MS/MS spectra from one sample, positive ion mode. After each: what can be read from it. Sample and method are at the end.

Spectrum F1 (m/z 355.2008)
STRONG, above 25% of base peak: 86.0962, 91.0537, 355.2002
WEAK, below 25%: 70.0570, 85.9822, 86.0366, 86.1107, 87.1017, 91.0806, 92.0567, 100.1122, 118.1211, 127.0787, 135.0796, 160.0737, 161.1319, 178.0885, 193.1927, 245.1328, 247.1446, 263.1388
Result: Ion formula probably C21H27N2O3+. This scan alone may not settle the call. Retention time: 16.4 min.
Assigned peaks: 86.0962 = C5H12N+; 91.0537 = C7H7+; 100.1122 = C6H14N+; 135.0796 = C9H11O+; 245.1328 = C19H17+; 247.1446 = C14H19N2O2+; 263.1388 = C14H19N2O3+; 355.2002 = C21H27N2O3+ (precursor)

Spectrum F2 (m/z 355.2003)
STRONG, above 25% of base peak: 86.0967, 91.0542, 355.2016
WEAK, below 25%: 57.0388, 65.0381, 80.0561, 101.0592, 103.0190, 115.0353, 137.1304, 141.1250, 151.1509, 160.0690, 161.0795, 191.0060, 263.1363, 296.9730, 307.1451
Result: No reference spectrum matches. No confident formula. Small ions: 91.0542 C7H7+, 86.0967 C5H12N+, 65.0381 C5H5+. Retention time: 16.3 min.

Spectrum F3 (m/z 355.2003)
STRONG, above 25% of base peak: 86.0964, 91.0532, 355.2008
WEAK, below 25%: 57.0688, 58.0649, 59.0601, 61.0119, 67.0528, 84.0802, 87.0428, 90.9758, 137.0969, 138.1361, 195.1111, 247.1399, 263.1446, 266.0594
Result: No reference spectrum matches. No confident formula. Small ions: 91.0532 C7H7+, 86.0964 C5H12N+, 84.0802 C5H10N+, 59.0601 C2H7N2+, 58.0649 C3H8N+. Retention time: 16.3 min.

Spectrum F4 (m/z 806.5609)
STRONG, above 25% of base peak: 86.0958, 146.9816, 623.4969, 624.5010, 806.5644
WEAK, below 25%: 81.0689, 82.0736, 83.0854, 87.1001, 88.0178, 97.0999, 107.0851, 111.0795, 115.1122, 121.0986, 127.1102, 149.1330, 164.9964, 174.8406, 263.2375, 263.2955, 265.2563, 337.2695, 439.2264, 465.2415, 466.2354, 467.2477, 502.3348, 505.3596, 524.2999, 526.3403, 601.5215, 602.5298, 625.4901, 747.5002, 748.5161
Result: Tentatively the lipid PC O-36:4;O (C44H82NO8P, [M+Na]+). Retention time: 16.3 min.
Assigned peaks: 81.0689 = C6H9+; 83.0854 = C6H11+; 86.0958 = C5H12N+; 97.0999 = C7H13+; 146.9816 = C2H5NaO4P+; 601.5215 = C42H67NO+•; 602.5298 = C42H68NO+; 806.5644 = C44H82NNaO8P+ (precursor)

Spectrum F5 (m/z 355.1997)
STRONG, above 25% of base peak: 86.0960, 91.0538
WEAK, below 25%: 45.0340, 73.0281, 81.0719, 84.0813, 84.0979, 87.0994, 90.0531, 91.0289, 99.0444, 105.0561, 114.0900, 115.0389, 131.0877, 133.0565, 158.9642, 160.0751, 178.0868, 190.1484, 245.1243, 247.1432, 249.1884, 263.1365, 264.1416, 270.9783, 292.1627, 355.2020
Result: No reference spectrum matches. Tentative formulas, best first: C21H27N2O3+ 0.56. The first would be C21H26N2O3 as [M+H]+. If C21H27N2O3+: main product ions: 247.1432 C14H19N2O2+, 115.0389 C5H7O3+, 114.0900 C6H12NO+, 99.0444 C5H7O2+, 91.0538 C7H7+, 91.0289 C5H3N2+, 86.0960 C5H12N+, 84.0813 C5H10N+, 73.0281 C3H5O2+, 45.0340 C2H5O+. Retention time: 16.3 min.

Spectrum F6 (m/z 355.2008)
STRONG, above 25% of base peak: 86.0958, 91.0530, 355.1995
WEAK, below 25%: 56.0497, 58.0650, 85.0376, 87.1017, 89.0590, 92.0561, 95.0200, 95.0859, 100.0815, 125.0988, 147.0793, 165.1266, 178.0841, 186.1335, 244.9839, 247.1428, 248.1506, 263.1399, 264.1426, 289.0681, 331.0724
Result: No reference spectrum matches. No confident formula. Small ions: 95.0859 C7H11+, 89.0590 C4H9O2+, 86.0958 C5H12N+, 58.0650 C3H8N+, 56.0497 C3H6N+. Retention time: 16.3 min.

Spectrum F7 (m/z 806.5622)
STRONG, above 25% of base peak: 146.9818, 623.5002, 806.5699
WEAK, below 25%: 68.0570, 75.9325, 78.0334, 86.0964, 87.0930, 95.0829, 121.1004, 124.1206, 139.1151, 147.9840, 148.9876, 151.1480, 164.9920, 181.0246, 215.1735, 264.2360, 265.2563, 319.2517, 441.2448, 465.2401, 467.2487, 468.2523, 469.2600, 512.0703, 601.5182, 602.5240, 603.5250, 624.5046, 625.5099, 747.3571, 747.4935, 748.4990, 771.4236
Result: Ion formula probably C44H82NNaO8P+. Class: Glycerophospholipids. Retention time: 16.3 min.
Assigned peaks: 86.0964 = C5H12N+; 146.9818 = C2H5NaO4P+; 164.9920 = C2H7NaO5P+; 747.4935 = C41H73NaO8P+; 806.5699 = C44H82NNaO8P+ (precursor)

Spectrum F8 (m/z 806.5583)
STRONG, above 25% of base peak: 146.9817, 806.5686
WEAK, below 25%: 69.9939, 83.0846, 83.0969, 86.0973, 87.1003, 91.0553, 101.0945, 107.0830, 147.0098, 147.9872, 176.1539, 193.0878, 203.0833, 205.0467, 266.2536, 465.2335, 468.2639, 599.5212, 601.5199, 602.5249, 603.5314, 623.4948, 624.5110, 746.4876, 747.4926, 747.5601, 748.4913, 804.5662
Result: Ion formula probably C44H82NNaO8P+. Class: Glycerophospholipids. Retention time: 16.3 min.
Assigned peaks: 146.9817 = C2H5NaO4P+; 747.4926 = C41H73NaO8P+

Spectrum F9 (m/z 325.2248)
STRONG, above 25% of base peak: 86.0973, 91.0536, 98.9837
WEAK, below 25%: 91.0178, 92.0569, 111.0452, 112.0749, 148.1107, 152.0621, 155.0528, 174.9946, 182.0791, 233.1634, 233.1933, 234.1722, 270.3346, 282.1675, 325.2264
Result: Composition C21H29N2O+; not identified further. This scan alone may not settle the call. Retention time: 16.3 min.

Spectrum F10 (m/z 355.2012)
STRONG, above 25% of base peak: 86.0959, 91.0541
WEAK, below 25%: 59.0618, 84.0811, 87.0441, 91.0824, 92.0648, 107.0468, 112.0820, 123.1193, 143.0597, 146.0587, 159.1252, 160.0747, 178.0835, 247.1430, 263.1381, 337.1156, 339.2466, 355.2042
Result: Ion formula probably C21H27N2O3+. This scan alone may not settle the call. Retention time: 16.3 min.
Assigned peaks: 84.0811 = C5H10N+; 86.0959 = C5H12N+; 87.0441 = C4H7O2+; 91.0541 = C7H7+; 143.0597 = C9H7N2+; 160.0747 = C10H10NO+; 247.1430 = C14H19N2O2+; 263.1381 = C14H19N2O3+; 355.2042 = C21H27N2O3+ (precursor)

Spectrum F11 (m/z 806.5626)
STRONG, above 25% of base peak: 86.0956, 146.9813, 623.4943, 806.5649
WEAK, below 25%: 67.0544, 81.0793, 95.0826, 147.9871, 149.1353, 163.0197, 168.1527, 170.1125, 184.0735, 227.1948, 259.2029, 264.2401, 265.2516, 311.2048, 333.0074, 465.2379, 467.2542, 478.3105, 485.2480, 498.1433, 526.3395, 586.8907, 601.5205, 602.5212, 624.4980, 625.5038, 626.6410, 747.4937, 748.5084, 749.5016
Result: Likely the lipid PC 36:3 (C44H82NO8P, [M+Na]+). Retention time: 16.3 min.
Assigned peaks: 67.0544 = C5H7+; 86.0956 = C5H12N+; 146.9813 = C2H5NaO4P+; 259.2029 = C16H28NaO+; 265.2516 = C18H33O+; 465.2379 = C23H39NaO6P+; 747.4937 = C41H73NaO8P+; 806.5649 = C44H82NNaO8P+ (precursor)

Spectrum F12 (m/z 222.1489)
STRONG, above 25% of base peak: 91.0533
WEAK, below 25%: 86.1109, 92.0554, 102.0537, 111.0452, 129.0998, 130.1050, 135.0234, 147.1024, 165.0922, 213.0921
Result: Composition C13H20NO2+; not identified further. This scan alone may not settle the call. Retention time: 16.4 min.
Assigned peaks: 91.0533 = C7H7+; 102.0537 = C4H8NO2+

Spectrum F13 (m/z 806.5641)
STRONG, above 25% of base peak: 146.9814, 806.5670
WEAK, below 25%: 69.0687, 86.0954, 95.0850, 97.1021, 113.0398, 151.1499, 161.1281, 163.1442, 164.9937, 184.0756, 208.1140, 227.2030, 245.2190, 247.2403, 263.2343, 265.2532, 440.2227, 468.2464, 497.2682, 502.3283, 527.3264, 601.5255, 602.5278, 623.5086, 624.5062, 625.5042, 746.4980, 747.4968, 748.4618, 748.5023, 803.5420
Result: Ion formula probably C44H82NNaO8P+. Class: Glycerophospholipids. Retention time: 16.3 min.
Assigned peaks: 86.0954 = C5H12N+; 95.0850 = C7H11+; 146.9814 = C2H5NaO4P+; 184.0756 = C12H10NO+; 263.2343 = C16H32NaO+; 502.3283 = C26H49NO6P+; 624.5062 = C35H72NNaO4P+; 806.5670 = C44H82NNaO8P+ (precursor)

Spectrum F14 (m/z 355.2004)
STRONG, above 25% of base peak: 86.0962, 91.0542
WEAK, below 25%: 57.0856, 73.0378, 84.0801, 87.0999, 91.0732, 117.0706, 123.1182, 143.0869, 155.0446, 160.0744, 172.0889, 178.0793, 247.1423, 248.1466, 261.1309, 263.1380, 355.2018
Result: Ion formula probably C21H27N2O3+. This scan alone may not settle the call. Retention time: 16.4 min.
Assigned peaks: 84.0801 = C5H10N+; 86.0962 = C5H12N+; 91.0542 = C7H7+; 155.0446 = C6H7N2O3+; 160.0744 = C10H10NO+; 247.1423 = C14H19N2O2+; 263.1380 = C14H19N2O3+; 355.2018 = C21H27N2O3+ (precursor)

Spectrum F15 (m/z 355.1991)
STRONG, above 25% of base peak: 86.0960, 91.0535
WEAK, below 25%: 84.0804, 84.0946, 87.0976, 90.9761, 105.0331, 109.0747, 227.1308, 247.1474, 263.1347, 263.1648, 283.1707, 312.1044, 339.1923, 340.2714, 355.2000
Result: Ion formula probably C21H27N2O3+. This scan alone may not settle the call. Retention time: 16.4 min.
Assigned peaks: 86.0960 = C5H12N+; 91.0535 = C7H7+; 105.0331 = C7H5O+; 247.1474 = C19H19+; 263.1648 = C16H23O3+; 355.2000 = C21H27N2O3+ (precursor)

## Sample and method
Organism: Nepenthes x ventrata
MS platform: Bruker Daltonics maXis series
Extract: non-polar (MTBE)
Material: pitcher tissue
Treatment: fed Drosophila melanogaster
Time: 72 h
Method: diluted 1:10 injection, positive mode
Study: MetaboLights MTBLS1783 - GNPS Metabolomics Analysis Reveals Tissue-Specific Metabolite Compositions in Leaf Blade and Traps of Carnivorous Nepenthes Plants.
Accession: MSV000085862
